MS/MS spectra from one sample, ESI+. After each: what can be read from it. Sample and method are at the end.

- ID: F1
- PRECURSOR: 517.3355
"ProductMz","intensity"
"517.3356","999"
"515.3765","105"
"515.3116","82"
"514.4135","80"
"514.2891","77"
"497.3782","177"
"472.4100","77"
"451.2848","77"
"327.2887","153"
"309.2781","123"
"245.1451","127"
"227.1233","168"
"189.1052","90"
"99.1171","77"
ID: Tentative composition C27H49O9+. This scan alone may not settle the call. Observed at 7.8 min.

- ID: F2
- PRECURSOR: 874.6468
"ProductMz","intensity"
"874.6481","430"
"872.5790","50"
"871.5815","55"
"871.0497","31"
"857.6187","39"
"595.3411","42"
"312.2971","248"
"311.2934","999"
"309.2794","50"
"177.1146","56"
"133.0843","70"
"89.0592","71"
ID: Tentative composition C44H92NO15+. Estimated probability 0.61. Observed at 7.8 min.
Candidates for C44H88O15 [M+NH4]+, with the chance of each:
  CCCCCCCCCCCCCCCCCC(=O)OCCOCCOCCOCCOCCOCCOCCOCCOCCOCCOCCOCCOCCO (in silico), p=0.19
  other, p=0.81
Peak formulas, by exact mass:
  874.6481 precursor
  311.2934 C20H39O2+
  133.0843 C6H13O3+
  89.0592 C4H9O2+

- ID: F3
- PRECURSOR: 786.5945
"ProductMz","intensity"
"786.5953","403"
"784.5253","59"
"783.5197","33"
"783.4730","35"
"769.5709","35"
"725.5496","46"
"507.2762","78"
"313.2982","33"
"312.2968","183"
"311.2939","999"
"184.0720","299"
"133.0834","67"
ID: Tentative composition C40H84NO13+. Another ion of the same compound would help confirm this. Estimated probability 0.83. Observed at 7.9 min.
Peak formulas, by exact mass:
  786.5953 precursor
  311.2939 C20H39O2+
  184.0720 C9H12O4+•

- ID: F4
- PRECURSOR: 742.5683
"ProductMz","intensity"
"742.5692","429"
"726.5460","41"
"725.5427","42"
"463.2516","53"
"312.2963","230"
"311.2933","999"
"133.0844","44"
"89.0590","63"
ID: Tentatively CCCCCCCCCCCCCCCCCC(=O)OCCOCCOCCOCCOCCOCCOCCOCCOCCOCCO or a related isomer (C38H76O12, [M+NH4]+). Class: Fatty Acyls. Estimated probability 0.69. Observed at 7.9 min.
Candidates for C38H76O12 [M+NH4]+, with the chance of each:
  CCCCCCCCCCCCCCCCCC(=O)OCCOCCOCCOCCOCCOCCOCCOCCOCCOCCO, p=0.69
  other, p=0.31
Peak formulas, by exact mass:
  742.5692 precursor
  311.2933 C20H39O2+
  133.0844 C6H13O3+
  89.0590 C4H9O2+

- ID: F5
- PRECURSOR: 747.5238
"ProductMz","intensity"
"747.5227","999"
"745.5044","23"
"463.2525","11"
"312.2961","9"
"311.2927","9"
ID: Tentative composition C38H76NaO12+. Observed at 7.9 min.

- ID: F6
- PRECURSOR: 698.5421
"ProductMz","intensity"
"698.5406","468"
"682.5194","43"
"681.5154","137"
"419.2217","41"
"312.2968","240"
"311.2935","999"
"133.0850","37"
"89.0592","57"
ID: [M+NH4]+ of C36H72O11; probably CCCCCCCCCCCCCCCCCC(=O)OCCOCCOCCOCCOCCOCCOCCOCCOCCO or a near isomer. Class: Fatty Acyls. Estimated probability 0.70. Observed at 7.9 min.
Candidates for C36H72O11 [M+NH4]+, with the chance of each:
  CCCCCCCCCCCCCCCCCC(=O)OCCOCCOCCOCCOCCOCCOCCOCCOCCO, p=0.70
  other, p=0.30
Peak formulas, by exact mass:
  698.5406 precursor
  311.2935 C20H39O2+
  89.0592 C4H9O2+

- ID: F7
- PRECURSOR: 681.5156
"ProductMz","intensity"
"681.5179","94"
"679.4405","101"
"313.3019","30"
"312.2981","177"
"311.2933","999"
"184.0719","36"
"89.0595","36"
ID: Ion C36H73O11+, likely [M+H]+ of C36H72O11; structure open. This scan alone may not settle the call. Estimated probability 0.77. Observed at 7.9 min.
Candidates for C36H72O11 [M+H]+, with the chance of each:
  CCCCCCCCCCCCCCCCCC(=O)OCCOCCOCCOCCOCCOCCOCCOCCOCCO, p=0.28
  other, p=0.72
Peak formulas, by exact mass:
  681.5179 precursor
  311.2933 C20H39O2+

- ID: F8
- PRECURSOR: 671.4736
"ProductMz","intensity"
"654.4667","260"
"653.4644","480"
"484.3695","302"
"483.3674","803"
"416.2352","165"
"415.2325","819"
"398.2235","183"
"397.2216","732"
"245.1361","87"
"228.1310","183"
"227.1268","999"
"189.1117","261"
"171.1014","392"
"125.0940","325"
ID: Tentative composition C37H67O10+. Observed at 8.0 min.
Peak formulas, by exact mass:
  654.4667 C37H66O9+•
  483.3674 C28H51O6+
  397.2216 C21H33O7+
  245.1361 C12H21O5+
  227.1268 C12H19O4+
  189.1117 C9H17O4+
  171.1014 C9H15O3+

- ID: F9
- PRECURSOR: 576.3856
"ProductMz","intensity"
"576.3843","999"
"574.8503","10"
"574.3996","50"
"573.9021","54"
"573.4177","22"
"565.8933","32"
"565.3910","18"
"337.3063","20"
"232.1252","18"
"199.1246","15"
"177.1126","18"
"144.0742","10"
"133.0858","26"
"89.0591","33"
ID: Small ions: 133.0858 C6H13O3+, 89.0591 C4H9O2+. Observed at 8.0 min.

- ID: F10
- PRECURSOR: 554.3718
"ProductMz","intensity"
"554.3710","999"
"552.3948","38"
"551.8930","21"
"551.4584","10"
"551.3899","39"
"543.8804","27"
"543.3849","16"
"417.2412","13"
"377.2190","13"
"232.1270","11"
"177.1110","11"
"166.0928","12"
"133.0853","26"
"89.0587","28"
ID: Small ions: 133.0853 C6H13O3+, 89.0587 C4H9O2+. Observed at 8.1 min.

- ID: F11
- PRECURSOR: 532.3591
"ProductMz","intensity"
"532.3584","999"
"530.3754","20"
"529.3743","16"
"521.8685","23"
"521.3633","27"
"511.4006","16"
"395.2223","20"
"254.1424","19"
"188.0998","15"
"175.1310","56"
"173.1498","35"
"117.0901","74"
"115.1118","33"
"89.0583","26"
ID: Small ions: 115.1118 C7H15O+. Observed at 8.1 min.

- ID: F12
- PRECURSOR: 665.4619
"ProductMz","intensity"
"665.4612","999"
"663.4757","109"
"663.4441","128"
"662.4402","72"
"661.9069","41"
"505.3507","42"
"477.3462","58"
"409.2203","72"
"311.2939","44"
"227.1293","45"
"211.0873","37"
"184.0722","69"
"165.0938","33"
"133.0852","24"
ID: Small ions: 133.0852 C6H13O3+. Observed at 8.1 min.

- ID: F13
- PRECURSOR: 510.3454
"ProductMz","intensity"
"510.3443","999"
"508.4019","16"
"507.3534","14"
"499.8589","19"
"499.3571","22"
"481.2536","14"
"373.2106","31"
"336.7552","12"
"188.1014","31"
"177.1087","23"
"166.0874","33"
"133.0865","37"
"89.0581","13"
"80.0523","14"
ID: Tentative composition C25H54NO5P2+. This scan alone may not settle the call. Observed at 8.1 min.

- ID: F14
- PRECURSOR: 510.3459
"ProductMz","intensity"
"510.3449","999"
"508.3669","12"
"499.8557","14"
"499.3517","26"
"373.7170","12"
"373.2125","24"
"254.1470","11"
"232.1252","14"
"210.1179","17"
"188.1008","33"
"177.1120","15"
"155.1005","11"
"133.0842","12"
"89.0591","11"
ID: Tentative composition C25H54NO5P2+. This scan alone may not settle the call. Observed at 8.1 min.

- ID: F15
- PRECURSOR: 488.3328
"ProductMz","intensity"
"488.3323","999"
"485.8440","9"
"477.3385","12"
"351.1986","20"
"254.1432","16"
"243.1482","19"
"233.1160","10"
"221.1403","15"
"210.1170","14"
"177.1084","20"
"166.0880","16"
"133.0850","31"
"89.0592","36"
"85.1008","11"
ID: Small ions: 133.0850 C6H13O3+, 89.0592 C4H9O2+, 85.1008 C6H13+. Observed at 8.1 min.
